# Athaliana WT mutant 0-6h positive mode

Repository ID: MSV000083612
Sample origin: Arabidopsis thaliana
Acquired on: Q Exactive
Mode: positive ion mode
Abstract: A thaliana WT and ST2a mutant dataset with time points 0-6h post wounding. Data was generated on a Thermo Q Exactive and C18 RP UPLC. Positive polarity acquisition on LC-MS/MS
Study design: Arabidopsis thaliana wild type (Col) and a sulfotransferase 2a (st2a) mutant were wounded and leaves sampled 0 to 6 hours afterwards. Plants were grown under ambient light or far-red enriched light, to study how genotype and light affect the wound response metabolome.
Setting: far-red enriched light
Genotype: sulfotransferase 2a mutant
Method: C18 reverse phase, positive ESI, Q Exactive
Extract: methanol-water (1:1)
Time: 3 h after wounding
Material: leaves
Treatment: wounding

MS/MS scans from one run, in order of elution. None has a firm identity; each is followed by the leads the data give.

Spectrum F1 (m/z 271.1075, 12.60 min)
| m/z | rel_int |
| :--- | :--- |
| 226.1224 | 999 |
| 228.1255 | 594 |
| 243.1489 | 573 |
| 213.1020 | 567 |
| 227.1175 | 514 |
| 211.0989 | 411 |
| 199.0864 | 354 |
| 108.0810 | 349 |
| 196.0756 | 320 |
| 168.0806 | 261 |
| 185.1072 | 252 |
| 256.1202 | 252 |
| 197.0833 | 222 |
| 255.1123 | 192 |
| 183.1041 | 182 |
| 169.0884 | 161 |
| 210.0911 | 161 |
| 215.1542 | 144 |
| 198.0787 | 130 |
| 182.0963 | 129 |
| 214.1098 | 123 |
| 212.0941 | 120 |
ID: Likely calcium adduct ion: CaC9H19N4O3+.

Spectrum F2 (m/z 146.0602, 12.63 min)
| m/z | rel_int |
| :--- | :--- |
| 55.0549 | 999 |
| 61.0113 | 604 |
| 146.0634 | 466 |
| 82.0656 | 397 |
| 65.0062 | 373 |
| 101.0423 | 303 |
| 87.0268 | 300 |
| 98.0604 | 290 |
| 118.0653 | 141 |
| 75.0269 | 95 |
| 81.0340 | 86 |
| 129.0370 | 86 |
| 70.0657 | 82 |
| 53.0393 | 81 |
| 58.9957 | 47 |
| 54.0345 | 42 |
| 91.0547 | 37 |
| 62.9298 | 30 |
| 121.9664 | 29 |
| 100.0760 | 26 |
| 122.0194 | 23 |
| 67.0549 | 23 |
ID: Best ion formula, uncertain: C6H12NOS+.
Peaks: 53.0393: C4H5+; 54.0345: C3H4N+; 55.0549: C4H7+; 58.9957: C2H3S+; 61.0113: C2H5S+; 65.0062: CH5OS+; 70.0657: C4H8N+; 75.0269: C3H7S+; 81.0340: C5H5O+; 82.0656: C5H8N+; 87.0268: C4H7S+; 98.0604: C5H8NO+; 101.0423: C5H9S+; 129.0370: C6H9OS+; 146.0634: C6H12NOS+ (precursor)

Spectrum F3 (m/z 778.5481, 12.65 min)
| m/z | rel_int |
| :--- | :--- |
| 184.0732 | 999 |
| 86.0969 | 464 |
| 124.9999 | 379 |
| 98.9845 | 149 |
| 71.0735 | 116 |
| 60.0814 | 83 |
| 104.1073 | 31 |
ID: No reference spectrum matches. Formula: undetermined. Small ions: 86.0969 C5H12N+, 60.0814 C3H10N+.
